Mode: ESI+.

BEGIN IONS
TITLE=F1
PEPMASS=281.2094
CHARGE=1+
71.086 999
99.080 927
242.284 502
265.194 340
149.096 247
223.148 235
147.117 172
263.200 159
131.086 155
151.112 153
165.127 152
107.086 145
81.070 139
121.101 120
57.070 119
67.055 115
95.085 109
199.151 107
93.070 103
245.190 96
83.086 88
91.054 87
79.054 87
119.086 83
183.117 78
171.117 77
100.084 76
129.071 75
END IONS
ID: Tentatively the lipid FA 17:3;O (C17H28O3, [M+H]+). (p = 0.63). It comes off at 312 s.
Fragment ions: 57.070 C4H9+; 67.055 C5H7+; 71.086 C5H11+; 79.054 C6H7+; 81.070 C6H9+; 83.086 C6H11+ loss of C11H18O3; 91.054 C7H7+ loss of C10H22O3; 93.070 C7H9+ loss of C10H20O3; 95.085 C7H11+ loss of C10H18O3; 99.080 C6H11O+ loss of C11H18O2; 107.086 C8H11+ loss of C9H18O3; 119.086 C9H11+ loss of C8H18O3; 121.101 C9H13+ loss of C8H16O3; 131.086 C10H11+ loss of C7H18O3; 147.117 C11H15+ loss of C6H14O3; 149.096 C10H13O+ loss of C7H16O2; 151.112 C10H15O+ loss of C7H14O2; 165.127 C11H17O+ loss of C6H12O2; 183.117 C14H15+ loss of C3H14O3; 245.190 C17H25O+ loss of 2 H2O; 263.200 C17H27O2+ loss of H2O

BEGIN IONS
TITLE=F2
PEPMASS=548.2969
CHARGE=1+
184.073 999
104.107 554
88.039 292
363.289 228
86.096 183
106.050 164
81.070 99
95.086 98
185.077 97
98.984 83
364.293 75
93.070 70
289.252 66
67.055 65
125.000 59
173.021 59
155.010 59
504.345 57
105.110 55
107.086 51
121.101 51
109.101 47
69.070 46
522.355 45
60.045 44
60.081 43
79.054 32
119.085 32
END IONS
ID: Tentatively the lipid LPS 20:3 (C26H46NO9P, [M+H]+). (p = 0.53). It comes off at 316 s.
Fragment ions: 60.045 C2H6NO+; 60.081 C3H10N+; 67.055 C5H7+; 69.070 C5H9+; 81.070 C6H9+; 86.096 C5H12N+; 88.039 C3H6NO2+; 93.070 C7H9+; 95.086 C7H11+; 98.984 H4O4P+; 104.107 C5H14NO+; 106.050 C3H8NO3+; 107.086 C8H11+; 109.101 C8H13+; 121.101 C9H13+; 125.000 C2H6O4P+; 155.010 C3H8O5P+; 173.021 C3H10O6P+; 184.073 C5H15NO4P+; 289.252 C20H33O+; 363.289 C23H39O3+ loss of C3H8NO6P

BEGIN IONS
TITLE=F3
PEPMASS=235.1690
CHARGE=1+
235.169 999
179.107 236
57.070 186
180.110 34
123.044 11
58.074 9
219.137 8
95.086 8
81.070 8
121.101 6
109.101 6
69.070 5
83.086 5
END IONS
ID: [M+H]+ of C15H22O2, probably 3,5-Ditert-butyl-4-hydroxybenzaldehyde, CC(C)(C)c1cc(C=O)cc(C(C)(C)C)c1O. (p = 0.87). It comes off at 317 s.
Fragment ions: 57.070 C4H9+ (piece *C(C)(C)C); 123.044 C7H7O2+ loss of C8H16; 179.107 C11H15O2+ (piece *c1cc(C=O)cc(C(C)(C)C)c1O); 235.169 precursor
Structure candidates for C15H22O2 [M+H]+, most likely first: 3,5-Ditert-butyl-4-hydroxybenzaldehyde, CC(C)(C)c1cc(C=O)cc(C(C)(C)C)c1O 87%; 3,5-Di-tert-butylsalicylaldehyde, CC(C)(C)c1cc(C=O)c(O)c(C(C)(C)C)c1 6%; not listed 7%

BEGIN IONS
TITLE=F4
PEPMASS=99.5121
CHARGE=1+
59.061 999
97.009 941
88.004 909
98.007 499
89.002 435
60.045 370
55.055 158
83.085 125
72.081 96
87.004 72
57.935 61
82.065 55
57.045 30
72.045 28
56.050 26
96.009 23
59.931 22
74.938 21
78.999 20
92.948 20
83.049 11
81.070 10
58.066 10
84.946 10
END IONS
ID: No confident formula. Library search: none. It comes off at 319 s.

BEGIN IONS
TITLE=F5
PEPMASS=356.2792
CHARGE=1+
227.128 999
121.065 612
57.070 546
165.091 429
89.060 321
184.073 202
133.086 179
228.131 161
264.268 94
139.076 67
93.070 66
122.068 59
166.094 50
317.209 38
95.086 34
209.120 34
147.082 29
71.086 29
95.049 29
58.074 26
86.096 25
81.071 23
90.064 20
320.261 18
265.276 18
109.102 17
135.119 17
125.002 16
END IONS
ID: [M+NH4]+ of C20H34O4, probably CC(C)(C)CC(C)(C)c1ccc(OCCOCCOCCO)cc1. Likely class: Benzene and substituted derivatives. (p = 0.71). It comes off at 320 s.
Fragment ions: 57.070 C4H9+ (piece *C(C)(C)C); 93.070 C7H9+; 121.065 C8H9O+; 139.076 C8H11O2+; 165.091 C10H13O2+ loss of C10H25NO2; 184.073 C9H12O4+•; 227.128 C12H19O4+ (piece *c1ccc(OCCOCCOCCO)cc1); 264.268 C18H34N+ loss of C2H4O4
Structure candidates for C20H34O4 [M+NH4]+, most likely first: CC(C)(C)CC(C)(C)c1ccc(OCCOCCOCCO)cc1 71%; not listed 29%

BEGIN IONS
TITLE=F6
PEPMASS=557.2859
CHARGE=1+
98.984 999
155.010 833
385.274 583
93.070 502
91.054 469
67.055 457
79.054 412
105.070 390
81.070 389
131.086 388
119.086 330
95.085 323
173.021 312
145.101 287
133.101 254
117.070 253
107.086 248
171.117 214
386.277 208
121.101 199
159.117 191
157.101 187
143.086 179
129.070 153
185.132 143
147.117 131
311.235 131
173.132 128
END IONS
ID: Tentatively the lipid LPG 22:6 (C28H45O9P, [M+H]+). (p = 0.63). It comes off at 320 s.
Fragment ions: 67.055 C5H7+; 79.054 C6H7+; 81.070 C6H9+; 91.054 C7H7+; 93.070 C7H9+; 95.085 C7H11+; 98.984 H4O4P+; 105.070 C8H9+; 107.086 C8H11+; 117.070 C9H9+; 119.086 C9H11+; 121.101 C9H13+; 129.070 C10H9+; 131.086 C10H11+; 133.101 C10H13+; 143.086 C11H11+; 145.101 C11H13+; 147.117 C11H15+; 155.010 C3H8O5P+; 157.101 C12H13+; 159.117 C12H15+; 171.117 C13H15+; 173.021 C3H10O6P+; 173.132 C13H17+; 185.132 C14H17+

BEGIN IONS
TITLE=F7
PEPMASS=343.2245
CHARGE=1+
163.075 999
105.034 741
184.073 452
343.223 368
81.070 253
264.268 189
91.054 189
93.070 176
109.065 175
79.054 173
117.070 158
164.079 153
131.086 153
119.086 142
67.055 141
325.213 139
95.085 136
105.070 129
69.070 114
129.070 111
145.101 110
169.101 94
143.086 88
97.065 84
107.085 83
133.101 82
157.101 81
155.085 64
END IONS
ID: Precursor loses H2O to 325.213. Fragments with one fitting formula: 169.101 C13H13+, 157.101 C12H13+, 155.085 C12H11+, 145.101 C11H13+, 143.086 C11H11+, 133.101 C10H13+, 131.086 C10H11+, 129.070 C10H9+, 119.086 C9H11+, 117.070 C9H9+, 107.085 C8H11+, 105.070 C8H9+, 95.085 C7H11+, 93.070 C7H9+, 91.054 C7H7+, 81.070 C6H9+, 79.054 C6H7+, 69.070 C5H9+, 67.055 C5H7+. Commonly read as 91.054 (benzyl or tropylium), though other structures fit. No confident formula. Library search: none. It comes off at 321 s.

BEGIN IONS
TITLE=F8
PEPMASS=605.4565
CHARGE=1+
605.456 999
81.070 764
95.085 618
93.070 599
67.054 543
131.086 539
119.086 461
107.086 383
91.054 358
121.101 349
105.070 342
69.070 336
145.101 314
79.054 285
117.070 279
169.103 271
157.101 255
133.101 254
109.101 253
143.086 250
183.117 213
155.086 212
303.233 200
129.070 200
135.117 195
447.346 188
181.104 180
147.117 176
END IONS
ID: Ion formula probably C40H61O4+. It comes off at 321 s.
Fragment ions: 67.054 C5H7+; 69.070 C5H9+; 79.054 C6H7+; 81.070 C6H9+; 91.054 C7H7+; 93.070 C7H9+; 95.085 C7H11+; 105.070 C8H9+; 107.086 C8H11+; 109.101 C8H13+; 117.070 C9H9+; 119.086 C9H11+; 121.101 C9H13+; 129.070 C10H9+; 131.086 C10H11+; 133.101 C10H13+; 135.117 C10H15+; 143.086 C11H11+; 145.101 C11H13+; 147.117 C11H15+; 155.086 C12H11+; 157.101 C12H13+; 183.117 C14H15+; 303.233 C20H31O2+; 447.346 C28H47O4+ loss of C12H14; 605.456 precursor

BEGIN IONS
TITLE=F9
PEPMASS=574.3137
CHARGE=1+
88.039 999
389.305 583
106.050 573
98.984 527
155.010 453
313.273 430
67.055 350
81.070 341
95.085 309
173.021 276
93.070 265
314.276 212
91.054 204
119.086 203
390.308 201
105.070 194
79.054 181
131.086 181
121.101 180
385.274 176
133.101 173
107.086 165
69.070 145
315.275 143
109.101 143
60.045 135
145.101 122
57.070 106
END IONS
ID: Tentatively the lipid LPS 22:4 (C28H48NO9P, [M+H]+). (p = 0.66). It comes off at 322 s.
Fragment ions: 57.070 C4H9+; 60.045 C2H6NO+; 67.055 C5H7+; 69.070 C5H9+; 79.054 C6H7+; 81.070 C6H9+; 88.039 C3H6NO2+; 91.054 C7H7+; 93.070 C7H9+; 95.085 C7H11+; 98.984 H4O4P+; 105.070 C8H9+; 106.050 C3H8NO3+; 107.086 C8H11+; 109.101 C8H13+; 119.086 C9H11+; 121.101 C9H13+; 131.086 C10H11+; 133.101 C10H13+; 145.101 C11H13+; 155.010 C3H8O5P+; 173.021 C3H10O6P+; 313.273 C19H37O3+; 389.305 C25H41O3+ loss of C3H8NO6P

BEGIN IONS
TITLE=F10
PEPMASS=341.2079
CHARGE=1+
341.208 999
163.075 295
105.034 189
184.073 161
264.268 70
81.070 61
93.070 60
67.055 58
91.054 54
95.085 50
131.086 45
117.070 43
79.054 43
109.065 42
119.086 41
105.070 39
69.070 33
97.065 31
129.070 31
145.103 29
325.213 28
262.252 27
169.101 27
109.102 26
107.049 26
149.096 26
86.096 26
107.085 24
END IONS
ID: Fragments with one fitting formula: 131.086 C10H11+, 129.070 C10H9+, 119.086 C9H11+, 117.070 C9H9+, 109.102 C8H13+, 107.085 C8H11+, 105.070 C8H9+, 95.085 C7H11+, 93.070 C7H9+, 91.054 C7H7+, 86.096 C5H12N+, 81.070 C6H9+, 79.054 C6H7+, 69.070 C5H9+, 67.055 C5H7+. Commonly read as 91.054 (benzyl or tropylium), though other structures fit. No confident formula. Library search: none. It comes off at 322 s.

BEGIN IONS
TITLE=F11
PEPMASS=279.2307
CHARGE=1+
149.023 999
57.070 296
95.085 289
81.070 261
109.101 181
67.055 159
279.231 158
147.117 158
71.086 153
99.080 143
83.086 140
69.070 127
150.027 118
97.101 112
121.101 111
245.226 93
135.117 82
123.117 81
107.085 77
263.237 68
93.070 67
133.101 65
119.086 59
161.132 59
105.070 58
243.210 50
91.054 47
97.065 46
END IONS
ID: Composition C18H31O2+; not identified further. Likely class: Fatty Acyls. (p = 1.00). It comes off at 323 s.
Fragment ions: 57.070 C4H9+; 67.055 C5H7+; 69.070 C5H9+; 71.086 C5H11+; 81.070 C6H9+ loss of C12H22O2; 83.086 C6H11+ loss of C12H20O2; 91.054 C7H7+ loss of C11H24O2; 93.070 C7H9+ loss of C11H22O2; 95.085 C7H11+ loss of C11H20O2; 97.065 C6H9O+ loss of C12H22O; 97.101 C7H13+ loss of C11H18O2; 99.080 C6H11O+ loss of C12H20O; 105.070 C8H9+ loss of C10H22O2; 107.085 C8H11+ loss of C10H20O2; 109.101 C8H13+ loss of C10H18O2; 119.086 C9H11+ loss of C9H20O2; 121.101 C9H13+ loss of C9H18O2; 123.117 C9H15+ loss of C9H16O2; 133.101 C10H13+ loss of C8H18O2; 135.117 C10H15+ loss of C8H16O2; 147.117 C11H15+ loss of C7H16O2; 161.132 C12H17+ loss of C6H14O2; 243.210 C18H27+ loss of 2 H2O; 279.231 precursor

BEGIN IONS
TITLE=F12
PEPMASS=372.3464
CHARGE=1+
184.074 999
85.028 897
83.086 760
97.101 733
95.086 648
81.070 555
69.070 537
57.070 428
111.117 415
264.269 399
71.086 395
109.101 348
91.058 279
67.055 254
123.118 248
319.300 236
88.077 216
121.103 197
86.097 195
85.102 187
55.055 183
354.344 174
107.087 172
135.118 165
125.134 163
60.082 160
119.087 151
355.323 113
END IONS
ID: Fragments with one fitting formula: 111.117 C8H15+, 109.101 C8H13+, 107.087 C8H11+, 97.101 C7H13+, 95.086 C7H11+, 88.077 C4H10NO+, 86.097 C5H12N+, 85.102 C6H13+, 85.028 C4H5O2+, 83.086 C6H11+, 81.070 C6H9+, 71.086 C5H11+, 69.070 C5H9+, 67.055 C5H7+, 60.082 C3H10N+, 57.070 C4H9+, 55.055 C4H7+. Commonly read as 85.028 (the acylcarnitine marker), though other structures fit. No confident formula. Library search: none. It comes off at 323 s.

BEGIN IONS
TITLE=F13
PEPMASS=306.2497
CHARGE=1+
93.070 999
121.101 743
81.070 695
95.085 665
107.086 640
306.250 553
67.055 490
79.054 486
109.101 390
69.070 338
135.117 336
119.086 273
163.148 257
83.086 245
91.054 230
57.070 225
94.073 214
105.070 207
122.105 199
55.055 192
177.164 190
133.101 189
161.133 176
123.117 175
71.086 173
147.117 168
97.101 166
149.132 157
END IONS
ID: Fragments with one fitting formula: 123.117 C9H15+, 109.101 C8H13+, 105.070 C8H9+, 97.101 C7H13+, 95.085 C7H11+, 93.070 C7H9+, 91.054 C7H7+, 83.086 C6H11+, 81.070 C6H9+, 79.054 C6H7+, 71.086 C5H11+, 69.070 C5H9+, 67.055 C5H7+, 57.070 C4H9+, 55.055 C4H7+. Commonly read as 91.054 (benzyl or tropylium), though other structures fit. No confident formula. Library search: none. It comes off at 324 s.

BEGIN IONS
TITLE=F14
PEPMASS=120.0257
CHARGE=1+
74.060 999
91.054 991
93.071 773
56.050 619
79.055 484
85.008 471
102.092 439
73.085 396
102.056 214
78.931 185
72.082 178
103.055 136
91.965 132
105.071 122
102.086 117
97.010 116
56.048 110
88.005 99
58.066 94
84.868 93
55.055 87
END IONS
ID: Fragments with one fitting formula: 55.055 C4H7+. No confident formula. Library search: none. It comes off at 324 s.

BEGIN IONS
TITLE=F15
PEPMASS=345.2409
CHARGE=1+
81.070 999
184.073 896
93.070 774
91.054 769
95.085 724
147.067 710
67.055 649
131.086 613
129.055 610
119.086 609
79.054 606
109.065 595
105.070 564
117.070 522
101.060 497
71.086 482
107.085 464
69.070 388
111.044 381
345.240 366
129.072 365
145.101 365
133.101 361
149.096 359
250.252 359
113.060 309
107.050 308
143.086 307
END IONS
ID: Fragments with one fitting formula: 145.101 C11H13+, 143.086 C11H11+, 133.101 C10H13+, 131.086 C10H11+, 119.086 C9H11+, 117.070 C9H9+, 107.085 C8H11+, 107.050 C7H7O+, 105.070 C8H9+, 95.085 C7H11+, 93.070 C7H9+, 91.054 C7H7+, 81.070 C6H9+, 79.054 C6H7+, 71.086 C5H11+, 69.070 C5H9+, 67.055 C5H7+. Commonly read as 91.054 (benzyl or tropylium), though other structures fit. No confident formula. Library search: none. It comes off at 324 s.

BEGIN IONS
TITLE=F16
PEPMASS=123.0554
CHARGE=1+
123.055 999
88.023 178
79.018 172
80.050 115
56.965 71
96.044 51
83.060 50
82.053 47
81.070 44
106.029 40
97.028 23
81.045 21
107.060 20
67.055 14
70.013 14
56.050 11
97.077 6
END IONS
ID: Composition C6H7N2O+; not identified further. (p = 0.99). It comes off at 325 s.
Fragment ions: 56.050 C3H6N+ loss of C3HNO; 67.055 C5H7+ loss of CN2O; 79.018 C5H3O+ loss of CH4N2; 80.050 C5H6N+ loss of HNCO; 81.045 C4H5N2+ loss of C2H2O; 96.044 C5H6NO+ loss of HCN; 106.029 C6H4NO+ loss of NH3; 123.055 precursor

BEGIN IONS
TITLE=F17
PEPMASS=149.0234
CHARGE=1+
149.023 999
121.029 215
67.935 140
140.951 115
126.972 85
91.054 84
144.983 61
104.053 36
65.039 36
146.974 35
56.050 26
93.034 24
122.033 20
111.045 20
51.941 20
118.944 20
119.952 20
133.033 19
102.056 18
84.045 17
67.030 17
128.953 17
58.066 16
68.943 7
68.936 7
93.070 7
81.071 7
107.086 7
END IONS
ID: Ion formula probably C8H5O3+. It comes off at 325 s.

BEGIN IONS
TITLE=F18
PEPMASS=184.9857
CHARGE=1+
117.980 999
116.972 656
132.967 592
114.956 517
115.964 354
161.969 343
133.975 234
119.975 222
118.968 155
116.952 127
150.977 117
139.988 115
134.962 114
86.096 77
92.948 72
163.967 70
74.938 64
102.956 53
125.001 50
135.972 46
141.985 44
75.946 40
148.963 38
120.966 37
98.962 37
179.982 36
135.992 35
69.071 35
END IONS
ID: Reads as inorganic or metal-containing ion. (p = 0.80). It comes off at 326 s.

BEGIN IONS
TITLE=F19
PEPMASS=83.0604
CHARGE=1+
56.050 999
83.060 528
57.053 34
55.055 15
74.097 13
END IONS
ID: Ion C4H7N2+, likely [M+H]+ of C4H6N2; structure open. (p = 0.83). It comes off at 327 s.
Fragment ions: 56.050 C3H6N+ loss of HCN; 83.060 precursor
Structure candidates for C4H6N2 [M+H]+, most likely first: Fomepizole, Cc1cn[nH]c1 15%; 4-methylimidazole, Cc1cnc[nH]1 8%; 1-Methylimidazole, Cn1ccnc1 8%; 2-Methylimidazole, Cc1ncc[nH]1 4%; not listed 65%

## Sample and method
Source: Mus musculus
Instrument: Q-Exactive
Preparation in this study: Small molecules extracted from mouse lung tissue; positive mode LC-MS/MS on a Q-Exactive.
Sample: genotype: LDLR knockout; method: positive mode LC-MS/MS, Q-Exactive; treatment: intermittent hypoxia/hypercapnia (IHH); time: 4 weeks; setting: In chamber; medium: high-fat diet; material: lung tissue; latitude and longitude as deposited: 32.84 N, 117.26 W
Project: Mouse Lung Tissue Extract
Keywords: Mouse, Lung
